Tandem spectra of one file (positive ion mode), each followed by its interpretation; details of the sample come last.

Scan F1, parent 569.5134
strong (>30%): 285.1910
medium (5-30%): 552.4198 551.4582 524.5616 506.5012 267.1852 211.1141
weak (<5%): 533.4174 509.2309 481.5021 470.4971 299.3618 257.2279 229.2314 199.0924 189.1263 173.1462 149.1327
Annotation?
Tentative composition C35H69O5+. This scan alone may not settle the call. Much of the strong signal is not assigned to this ion. Retention 59.9 min.

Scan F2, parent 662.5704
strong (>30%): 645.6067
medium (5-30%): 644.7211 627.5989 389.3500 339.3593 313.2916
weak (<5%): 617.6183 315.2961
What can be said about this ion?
Tentative composition C39H77NNaO5+. Another ion of the same compound would help confirm this. Much of the strong signal is not assigned to this ion. Retention 59.9 min.

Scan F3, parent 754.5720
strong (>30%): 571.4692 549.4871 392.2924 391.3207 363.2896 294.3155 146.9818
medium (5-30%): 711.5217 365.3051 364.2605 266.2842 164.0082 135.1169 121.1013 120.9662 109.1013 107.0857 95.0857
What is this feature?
Tentative composition C43H81NO7P+. Likely class: Glycerophospholipids. Retention 59.9 min.

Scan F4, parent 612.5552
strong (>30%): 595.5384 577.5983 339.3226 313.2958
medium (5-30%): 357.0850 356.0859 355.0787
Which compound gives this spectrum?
Tentative composition C37H74NO5+. Much of the strong signal is not assigned to this ion. Retention 60.0 min.

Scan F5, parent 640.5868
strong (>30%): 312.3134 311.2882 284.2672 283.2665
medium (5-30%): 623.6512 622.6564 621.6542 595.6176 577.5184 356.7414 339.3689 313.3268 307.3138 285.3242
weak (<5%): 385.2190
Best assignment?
Tentative composition C39H78NO5+. Much of the strong signal is not assigned to this ion. Retention 60.1 min.

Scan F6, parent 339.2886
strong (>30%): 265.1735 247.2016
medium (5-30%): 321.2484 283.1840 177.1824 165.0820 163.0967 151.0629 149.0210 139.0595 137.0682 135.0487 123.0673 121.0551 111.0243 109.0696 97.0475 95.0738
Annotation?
Composition C21H39O3+; not identified further. This scan alone may not settle the call. Much of the strong signal is not assigned to this ion. Retention 60.1 min.

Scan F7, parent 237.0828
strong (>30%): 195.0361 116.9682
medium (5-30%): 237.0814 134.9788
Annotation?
Probably not a sample metabolite as such: calcium adduct ion, CaC8H21O3S+. Retention 60.2 min.

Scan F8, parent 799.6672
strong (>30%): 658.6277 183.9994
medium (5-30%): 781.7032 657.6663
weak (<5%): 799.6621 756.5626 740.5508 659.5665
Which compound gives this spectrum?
Tentative composition C46H92N2O6P+. This scan alone may not settle the call. Retention 60.2 min.

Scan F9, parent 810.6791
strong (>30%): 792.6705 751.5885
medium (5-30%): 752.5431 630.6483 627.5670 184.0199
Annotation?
Neutral losses: H2O to 792.6705. Tentative composition C48H92NO8+. This scan alone may not settle the call. Retention 60.3 min.

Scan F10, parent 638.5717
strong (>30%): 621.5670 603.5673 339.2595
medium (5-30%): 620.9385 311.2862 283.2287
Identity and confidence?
Composition C39H76NO5+; not identified further. This scan alone may not settle the call. Much of the strong signal is not assigned to this ion. Retention 60.4 min.

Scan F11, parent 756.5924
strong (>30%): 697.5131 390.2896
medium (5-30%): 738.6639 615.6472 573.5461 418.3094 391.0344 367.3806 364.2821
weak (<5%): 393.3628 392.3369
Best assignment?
Composition C43H83NO7P+; not identified further. Likely class: Glycerophospholipids. This scan alone may not settle the call. Retention 60.4 min.

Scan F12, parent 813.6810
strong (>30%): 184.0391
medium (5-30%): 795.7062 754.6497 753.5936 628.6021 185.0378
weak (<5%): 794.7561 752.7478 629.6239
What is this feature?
Tentatively the lipid SM 42:2;O2 (C47H93N2O6P, [M+H]+). Retention 60.4 min.

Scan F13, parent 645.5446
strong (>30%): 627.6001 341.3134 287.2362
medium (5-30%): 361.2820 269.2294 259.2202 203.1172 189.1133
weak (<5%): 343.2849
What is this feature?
C41H73O5+; most likely C41H72O5 as [M+H]+. No structure assigned. Retention 60.5 min.

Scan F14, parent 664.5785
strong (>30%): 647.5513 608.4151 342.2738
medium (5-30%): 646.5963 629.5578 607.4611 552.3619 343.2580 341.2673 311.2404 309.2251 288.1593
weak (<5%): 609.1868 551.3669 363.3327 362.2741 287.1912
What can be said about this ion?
Neutral losses: NH3 to 647.5513. Tentative composition C41H76NO5+. The selected precursor is its M+2 isotope peak. Retention 60.6 min.

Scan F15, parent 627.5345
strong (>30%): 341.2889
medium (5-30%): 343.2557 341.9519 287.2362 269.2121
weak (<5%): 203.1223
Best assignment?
Tentative composition C41H71O4+. Much of the strong signal is not assigned to this ion. Retention 60.6 min.

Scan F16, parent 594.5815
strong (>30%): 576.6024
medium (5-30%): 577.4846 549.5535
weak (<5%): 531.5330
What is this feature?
Composition C38H76NO3+; not identified further. This scan alone may not settle the call. Much of the strong signal is not assigned to this ion. Retention 60.6 min.

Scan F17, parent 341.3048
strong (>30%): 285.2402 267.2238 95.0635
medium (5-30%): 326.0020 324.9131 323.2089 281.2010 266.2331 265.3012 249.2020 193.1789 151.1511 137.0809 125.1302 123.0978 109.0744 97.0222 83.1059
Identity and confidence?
Composition C21H41O3+; not identified further. This scan alone may not settle the call. Much of the strong signal is not assigned to this ion. Retention 60.7 min.

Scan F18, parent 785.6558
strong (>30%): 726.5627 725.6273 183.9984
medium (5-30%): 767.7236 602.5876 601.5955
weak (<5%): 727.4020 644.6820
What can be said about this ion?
Tentative composition C45H90N2O6P+. This scan alone may not settle the call. Retention 60.9 min.

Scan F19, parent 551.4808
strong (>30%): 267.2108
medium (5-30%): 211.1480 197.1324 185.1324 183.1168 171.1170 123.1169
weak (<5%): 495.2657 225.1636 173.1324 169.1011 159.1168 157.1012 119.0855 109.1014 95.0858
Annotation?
Tentative composition C38H63O2+. Retention 61.0 min.
Ranked candidates for C38H62O2 [M+H]+: CCCCCCCCCCCCCCCCCC(=O)OCC=C(C)C=CC=C(C)C=CC1=C(C)C=CCC1(C)C (in silico) (0.18); none of these (0.82)

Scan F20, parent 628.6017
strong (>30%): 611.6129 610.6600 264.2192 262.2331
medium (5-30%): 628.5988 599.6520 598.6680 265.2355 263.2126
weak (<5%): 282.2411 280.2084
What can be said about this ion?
Composition C42H78NO2+; not identified further. This scan alone may not settle the call. Much of the strong signal is not assigned to this ion. Retention 61.1 min.

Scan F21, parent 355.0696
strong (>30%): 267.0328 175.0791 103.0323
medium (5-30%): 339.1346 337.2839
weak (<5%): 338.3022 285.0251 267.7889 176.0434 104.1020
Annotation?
Reads as siloxane background ion. This scan alone may not settle the call. Retention 61.1 min.

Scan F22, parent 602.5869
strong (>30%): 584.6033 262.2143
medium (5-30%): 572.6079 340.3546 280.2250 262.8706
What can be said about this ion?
Composition C40H76NO2+; not identified further. This scan alone may not settle the call. Much of the strong signal is not assigned to this ion. Retention 61.2 min.

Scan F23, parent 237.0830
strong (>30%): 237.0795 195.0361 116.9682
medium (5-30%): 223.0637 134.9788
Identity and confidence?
Probably not a sample metabolite as such: calcium adduct ion, CaC8H21O3S+. Retention 61.3 min.

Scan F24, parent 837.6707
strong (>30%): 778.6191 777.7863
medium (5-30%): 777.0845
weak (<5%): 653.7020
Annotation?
Tentative composition C47H93N2NaO6P+. The selected precursor is its M+2 isotope peak. Retention 61.9 min.

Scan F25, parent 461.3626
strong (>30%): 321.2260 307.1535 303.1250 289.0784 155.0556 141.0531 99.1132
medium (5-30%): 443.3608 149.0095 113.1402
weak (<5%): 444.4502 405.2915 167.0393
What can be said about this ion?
Tentative composition C29H49O4+. This scan alone may not settle the call. Much of the strong signal is not assigned to this ion. Retention 62.1 min.

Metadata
Sample origin: Mus musculus
Acquired on: LTQ Orbitrap Velos Pro
Run details: material: lung; time: 4 days; method: lipidomics LC-MS/MS positive mode, LTQ Orbitrap Velos Pro
Dataset: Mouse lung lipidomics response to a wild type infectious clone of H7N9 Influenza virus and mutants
